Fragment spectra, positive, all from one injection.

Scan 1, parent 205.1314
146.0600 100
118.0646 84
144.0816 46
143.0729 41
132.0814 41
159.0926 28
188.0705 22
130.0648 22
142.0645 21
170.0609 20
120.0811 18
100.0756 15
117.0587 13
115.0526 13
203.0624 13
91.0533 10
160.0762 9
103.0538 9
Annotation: The ion is C10H18N2NaO+. Another ion of the same compound would help confirm this. Much of the strong signal is not assigned to this ion. Eluted at 13 s.

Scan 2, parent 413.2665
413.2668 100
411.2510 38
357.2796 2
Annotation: The ion is C24H38NaO4+. Another ion of the same compound would help confirm this. Eluted at 14 s.

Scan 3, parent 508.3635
118.0862 100 C5H12NO2+
101.0596 31 C5H9O2+
100.0754 12 C5H10NO+
413.2661 9
411.2509 7
119.0896 6
72.0806 4 C4H10N+
Annotation: Ion formula probably C29H50NO6+. Likely class: Steroids and steroid derivatives. Estimated probability 0.86. Eluted at 14 s.

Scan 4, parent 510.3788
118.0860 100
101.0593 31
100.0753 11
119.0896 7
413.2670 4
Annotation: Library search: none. Candidate ion formulas, none certain: C29H52NO6+, score 0.88. Assuming C29H52NO6+: peaks explained: 118.0860 C5H12NO2+, 101.0593 C5H9O2+, 100.0753 C5H10NO+. Eluted at 17 s.

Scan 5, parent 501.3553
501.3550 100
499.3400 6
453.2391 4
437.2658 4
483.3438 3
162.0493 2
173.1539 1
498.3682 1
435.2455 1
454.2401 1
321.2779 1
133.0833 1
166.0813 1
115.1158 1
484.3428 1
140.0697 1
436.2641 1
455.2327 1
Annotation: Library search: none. No formula scored well. Losses from the precursor: H2O to 483.3438. Low-mass fragments fit 173.1539 C10H21O2+. Eluted at 20 s.

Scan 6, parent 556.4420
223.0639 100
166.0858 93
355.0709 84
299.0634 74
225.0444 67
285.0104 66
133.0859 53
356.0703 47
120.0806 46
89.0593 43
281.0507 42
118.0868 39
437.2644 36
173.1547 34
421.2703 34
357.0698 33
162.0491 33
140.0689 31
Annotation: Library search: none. No formula scored well. Low-mass fragments fit 120.0806 C8H10N+, 118.0868 C5H12NO2+, 89.0593 C4H9O2+. Commonly read as 120.0806 (phenylalanine immonium), 89.0593 (polyethylene glycol unit), though other structures fit. Eluted at 21 s.

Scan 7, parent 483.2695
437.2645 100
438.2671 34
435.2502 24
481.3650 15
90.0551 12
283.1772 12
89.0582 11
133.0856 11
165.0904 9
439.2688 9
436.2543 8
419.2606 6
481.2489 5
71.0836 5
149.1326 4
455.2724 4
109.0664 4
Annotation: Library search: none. No formula scored well. Losses from the precursor: CH2O2 to 437.2645. Low-mass fragments fit 90.0551 C3H8NO2+. Eluted at 21 s.

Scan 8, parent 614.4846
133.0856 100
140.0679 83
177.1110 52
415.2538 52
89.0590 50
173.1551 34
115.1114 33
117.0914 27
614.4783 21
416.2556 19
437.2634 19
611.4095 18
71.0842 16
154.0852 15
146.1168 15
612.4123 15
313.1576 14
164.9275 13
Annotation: Tentatively CCCCCCCCCCCCCOCCOCCOCCOCCOCCOCCOCCOCCOCCO or a related isomer (C31H64O10, [M+NH4]+). Eluted at 22 s.

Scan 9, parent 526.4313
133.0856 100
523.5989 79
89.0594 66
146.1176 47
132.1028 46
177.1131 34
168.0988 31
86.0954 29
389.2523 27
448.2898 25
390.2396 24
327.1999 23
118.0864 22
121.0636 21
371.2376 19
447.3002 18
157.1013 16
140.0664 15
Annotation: Ion formula probably C27H60NO8+. Eluted at 24 s.

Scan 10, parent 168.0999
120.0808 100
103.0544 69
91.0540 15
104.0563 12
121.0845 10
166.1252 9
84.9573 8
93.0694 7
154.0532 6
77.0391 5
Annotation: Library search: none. No formula scored well. Low-mass fragments fit 120.0808 C8H10N+, 93.0694 C7H9+, 91.0540 C7H7+. Commonly read as 120.0808 (phenylalanine immonium), 91.0540 (benzyl or tropylium), though other structures fit. Eluted at 25 s.

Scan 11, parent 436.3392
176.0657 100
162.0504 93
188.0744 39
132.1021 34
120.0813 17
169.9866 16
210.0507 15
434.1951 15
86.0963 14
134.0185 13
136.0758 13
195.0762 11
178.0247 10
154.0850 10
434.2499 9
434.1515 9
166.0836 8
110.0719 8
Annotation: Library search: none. No formula scored well. Low-mass fragments fit 132.1021 C6H14NO2+, 120.0813 C8H10N+, 86.0963 C5H12N+. Commonly read as 120.0813 (phenylalanine immonium), though other structures fit. Eluted at 27 s.

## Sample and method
Species: Acinonyx jubatus
Instrument: maXis
Preparation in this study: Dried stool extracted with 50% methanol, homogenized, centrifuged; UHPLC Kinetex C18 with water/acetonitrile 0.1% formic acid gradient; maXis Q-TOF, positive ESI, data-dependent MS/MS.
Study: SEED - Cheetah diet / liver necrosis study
